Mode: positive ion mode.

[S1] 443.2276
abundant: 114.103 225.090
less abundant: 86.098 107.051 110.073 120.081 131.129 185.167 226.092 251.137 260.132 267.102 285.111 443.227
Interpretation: Ion C23H31N4O5+, likely [M+H]+ of C23H30N4O5; structure open. Retention 3.7 min.
Annotated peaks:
- 114.103 C5H12N3+
- 120.081 C8H10N+
- 131.129 C5H15N4+
- 225.090 C13H11N3O+•
- 251.137 C8H19N4O5+
- 260.132 C18H16N2+•
- 267.102 C17H15O3+
- 285.111 C15H15N3O3+•
- 443.227 precursor

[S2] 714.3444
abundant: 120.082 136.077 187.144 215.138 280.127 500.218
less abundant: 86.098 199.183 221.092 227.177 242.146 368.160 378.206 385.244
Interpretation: Ion C34H48N7O10+, likely [M+H]+ of C34H47N7O10; structure open. Retention 3.7 min.
Annotated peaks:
- 120.082 C8H10N+
- 136.077 C8H10NO+
- 187.144 C9H19N2O2+
- 221.092 C11H13N2O3+
- 227.177 C12H23N2O2+
- 242.146 C6H20N5O5+
- 280.127 C8H18N5O6+
- 500.218 C24H30N5O7+

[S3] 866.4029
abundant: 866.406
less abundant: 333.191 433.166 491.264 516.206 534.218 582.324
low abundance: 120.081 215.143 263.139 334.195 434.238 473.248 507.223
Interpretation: Small ions: 120.081 C8H10N+. Often a marker: 120.081 (phenylalanine immonium); isomers are possible. Retention 3.8 min.

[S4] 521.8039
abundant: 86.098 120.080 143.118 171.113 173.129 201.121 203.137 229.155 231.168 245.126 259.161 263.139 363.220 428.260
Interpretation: Not annotated. Retention 3.8 min.

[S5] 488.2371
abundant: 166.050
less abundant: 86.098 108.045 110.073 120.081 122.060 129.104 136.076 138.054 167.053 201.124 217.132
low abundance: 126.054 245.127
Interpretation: Small ions: 136.076 C8H10NO+, 120.081 C8H10N+. Often a marker: 120.081 (phenylalanine immonium); isomers are possible. Retention 3.8 min.

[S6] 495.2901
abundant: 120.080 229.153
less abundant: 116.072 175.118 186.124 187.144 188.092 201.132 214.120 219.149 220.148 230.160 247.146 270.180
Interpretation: Small ions: 120.080 C8H10N+, 116.072 C5H10NO2+. Often a marker: 120.080 (phenylalanine immonium); isomers are possible. Retention 3.8 min.

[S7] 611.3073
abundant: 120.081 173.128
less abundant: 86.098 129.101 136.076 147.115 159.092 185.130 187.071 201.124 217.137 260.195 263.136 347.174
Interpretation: Small ions: 159.092 C10H11N2+, 120.081 C8H10N+. Often a marker: 120.081 (phenylalanine immonium); isomers are possible. Retention 3.8 min.

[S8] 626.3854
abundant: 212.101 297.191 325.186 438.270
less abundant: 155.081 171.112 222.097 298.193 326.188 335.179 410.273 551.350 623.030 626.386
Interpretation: Tentatively CCC(C)C(NC(=O)CNC(=O)C(CC(C)C)NC(=O)C1CCCN1)C(=O)NC(C(=O)NCC(=O)NCC(=O)O)C(C)CC or a related isomer (C29H51N7O8, [M+H]+). Retention 3.8 min.
Annotated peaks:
- 297.191 C13H29O7+
- 410.273 C15H36N7O6+
- 626.386 precursor

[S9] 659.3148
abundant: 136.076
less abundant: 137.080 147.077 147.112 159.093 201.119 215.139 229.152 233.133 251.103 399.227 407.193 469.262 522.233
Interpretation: Small ions: 159.093 C10H11N2+, 147.077 C5H11N2O3+. Often a marker: 159.093 (tryptophan immonium); isomers are possible. Retention 3.8 min.

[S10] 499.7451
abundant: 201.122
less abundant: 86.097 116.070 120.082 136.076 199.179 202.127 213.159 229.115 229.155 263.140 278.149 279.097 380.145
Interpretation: Small ions: 136.076 C8H10NO+, 120.082 C8H10N+, 116.070 C5H10NO2+, 86.097 C5H12N+. Often a marker: 136.076 (tyrosine immonium), 120.082 (phenylalanine immonium), 86.097 (leucine or isoleucine immonium); isomers are possible. Retention 3.9 min.

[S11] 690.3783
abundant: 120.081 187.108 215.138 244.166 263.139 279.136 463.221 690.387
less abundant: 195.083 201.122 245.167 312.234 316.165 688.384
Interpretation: Small ions: 120.081 C8H10N+. Often a marker: 120.081 (phenylalanine immonium); isomers are possible. Retention 3.9 min.

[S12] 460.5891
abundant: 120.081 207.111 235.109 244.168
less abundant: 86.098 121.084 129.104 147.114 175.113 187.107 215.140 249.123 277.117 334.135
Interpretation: Small ions: 120.081 C8H10N+. Often a marker: 120.081 (phenylalanine immonium); isomers are possible. Retention 3.9 min.

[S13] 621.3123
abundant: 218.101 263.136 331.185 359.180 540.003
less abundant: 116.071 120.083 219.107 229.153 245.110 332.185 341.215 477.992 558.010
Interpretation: Ion C30H45N4O10+, likely [M+H]+ of C30H44N4O10; structure open. A better scan would help confirm this. Retention 3.9 min.
Annotated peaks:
- 116.071 C5H10NO2+
- 245.110 C5H17N4O7+
- 263.136 C9H19N4O5+

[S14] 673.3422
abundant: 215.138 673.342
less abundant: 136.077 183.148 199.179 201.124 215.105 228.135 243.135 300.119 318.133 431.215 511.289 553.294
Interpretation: Tentative composition C32H50N4NaO10+. This ion alone may not settle the call. Retention 3.9 min.
Annotated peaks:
- 183.148 C8H20N2NaO+
- 201.124 C9H17N2O3+
- 215.105 C12H16NaO2+
- 215.138 C8H20N2NaO3+
- 228.135 C10H18N3O3+
- 243.135 C11H19N2O4+
- 318.133 C15H21NNaO5+
- 553.294 C31H41N2O7+
- 673.342 precursor

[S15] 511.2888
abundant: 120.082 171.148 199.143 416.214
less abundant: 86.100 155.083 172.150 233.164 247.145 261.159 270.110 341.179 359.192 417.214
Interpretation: Unassigned. Retention 4.0 min.

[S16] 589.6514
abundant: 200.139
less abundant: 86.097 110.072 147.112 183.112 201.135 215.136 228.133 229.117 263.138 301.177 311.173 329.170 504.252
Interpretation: Small ions: 86.097 C5H12N+. Retention 4.0 min.

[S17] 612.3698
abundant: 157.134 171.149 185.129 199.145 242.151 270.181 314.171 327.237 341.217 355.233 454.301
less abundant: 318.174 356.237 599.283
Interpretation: Tentative composition C28H50N7O8+. A better scan would help confirm this. Retention 4.0 min.
Annotated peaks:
- 157.134 C8H17N2O+
- 171.149 C9H19N2O+
- 185.129 C9H17N2O2+
- 199.145 C10H19N2O2+
- 242.151 C11H20N3O3+
- 318.174 C7H24N7O7+
- 327.237 C11H31N6O5+
- 454.301 C17H40N7O7+

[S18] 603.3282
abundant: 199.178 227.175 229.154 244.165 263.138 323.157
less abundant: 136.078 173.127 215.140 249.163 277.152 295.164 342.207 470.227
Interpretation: No annotation. Retention 4.1 min.

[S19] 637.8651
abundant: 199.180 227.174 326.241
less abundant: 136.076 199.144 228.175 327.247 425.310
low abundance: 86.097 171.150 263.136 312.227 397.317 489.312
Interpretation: Small ions: 171.150 C9H19N2O+, 136.076 C8H10NO+, 86.097 C5H12N+. Retention 4.1 min.

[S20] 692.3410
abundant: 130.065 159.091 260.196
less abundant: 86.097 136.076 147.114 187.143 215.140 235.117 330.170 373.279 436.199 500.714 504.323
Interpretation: Small ions: 136.076 C8H10NO+, 130.065 C9H8N+, 86.097 C5H12N+. Often a marker: 136.076 (tyrosine immonium), 130.065 (indole methylene), 86.097 (leucine or isoleucine immonium); isomers are possible. Retention 4.1 min.

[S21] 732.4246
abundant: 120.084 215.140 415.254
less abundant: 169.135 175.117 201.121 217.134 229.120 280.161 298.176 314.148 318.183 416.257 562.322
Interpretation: Ion C36H58N7O9+, likely [M+H]+ of C36H57N7O9; structure open. A better scan would help confirm this. Retention 4.1 min.
Annotated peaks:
- 169.135 C9H17N2O+
- 215.140 C10H19N2O3+
- 217.134 C13H17N2O+
- 229.120 C11H13N6+
- 314.148 C12H20N5O5+

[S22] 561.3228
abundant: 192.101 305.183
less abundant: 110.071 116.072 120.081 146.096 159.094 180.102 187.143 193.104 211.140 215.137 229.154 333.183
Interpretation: Ion C29H45N4O7+, likely [M+H]+ of C29H44N4O7; structure open. A better scan would help confirm this. Retention 4.2 min.
Annotated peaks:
- 110.071 C5H8N3+
- 120.081 C8H10N+
- 180.102 C10H14NO2+
- 211.140 C6H19N4O4+
- 229.154 C11H21N2O3+
- 305.183 C12H25N4O5+
- 333.183 C18H25N2O4+

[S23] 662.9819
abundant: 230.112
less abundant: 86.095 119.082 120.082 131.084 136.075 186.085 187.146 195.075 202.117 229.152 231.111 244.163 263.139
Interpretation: Small ions: 120.082 C8H10N+, 119.082 C4H11N2O2+. Retention 4.2 min.

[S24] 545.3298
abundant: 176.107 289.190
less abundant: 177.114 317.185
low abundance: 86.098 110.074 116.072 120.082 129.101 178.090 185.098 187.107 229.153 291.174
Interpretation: Ion C29H45N4O6+, likely [M+H]+ of C29H44N4O6; structure open. Retention 4.2 min.
Annotated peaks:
- 116.072 C5H10NO2+

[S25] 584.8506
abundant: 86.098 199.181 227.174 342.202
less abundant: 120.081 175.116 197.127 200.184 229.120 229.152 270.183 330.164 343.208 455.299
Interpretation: Small ions: 120.081 C8H10N+. Often a marker: 120.081 (phenylalanine immonium); isomers are possible. Retention 4.2 min.

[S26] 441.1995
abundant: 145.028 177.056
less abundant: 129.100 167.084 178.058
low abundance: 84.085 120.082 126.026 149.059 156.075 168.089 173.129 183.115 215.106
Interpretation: [M+H]+ of C24H28N2O6; probably Diferuloyl putrescine, COc1cc(C=CC(=O)NCCCCNC(=O)C=Cc2ccc(O)c(OC)c2)ccc1O or a near isomer. Retention 4.3 min.
Structure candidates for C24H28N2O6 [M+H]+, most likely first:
- 0.47 Diferuloyl putrescine, COc1cc(C=CC(=O)NCCCCNC(=O)C=Cc2ccc(O)c(OC)c2)ccc1O
- 0.53 other
Annotated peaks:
- 120.082 C8H10N+
- 145.028 C9H5O2+
- 173.129 C8H17N2O2+
- 177.056 C10H9O3+
- 215.106 C14H15O2+

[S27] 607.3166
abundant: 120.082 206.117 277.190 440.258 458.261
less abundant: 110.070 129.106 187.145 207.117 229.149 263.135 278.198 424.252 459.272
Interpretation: No annotation. Retention 4.3 min.

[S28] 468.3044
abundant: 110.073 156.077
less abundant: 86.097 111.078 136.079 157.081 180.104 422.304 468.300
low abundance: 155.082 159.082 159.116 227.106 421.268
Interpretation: Tentative composition C24H42N3O6+. Retention 4.3 min.
Annotated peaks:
- 86.097 C5H12N+
- 155.082 C7H11N2O2+
- 156.077 C6H10N3O2+
- 422.304 C23H40N3O4+ loss of CH2O2

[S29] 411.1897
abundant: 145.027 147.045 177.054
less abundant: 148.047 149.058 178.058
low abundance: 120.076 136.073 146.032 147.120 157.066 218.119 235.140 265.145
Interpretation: Ion formula C23H27N2O5+; adduct and structure open. A better scan would help confirm this. Retention 4.3 min.

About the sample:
Organism or sample type: Mus musculus
MS platform: maXis 4G
Sample metadata: material: caecum; treatment: vehicle; extract: methanol-water (7:3)
Project: Bile acids gavage experiment
Repository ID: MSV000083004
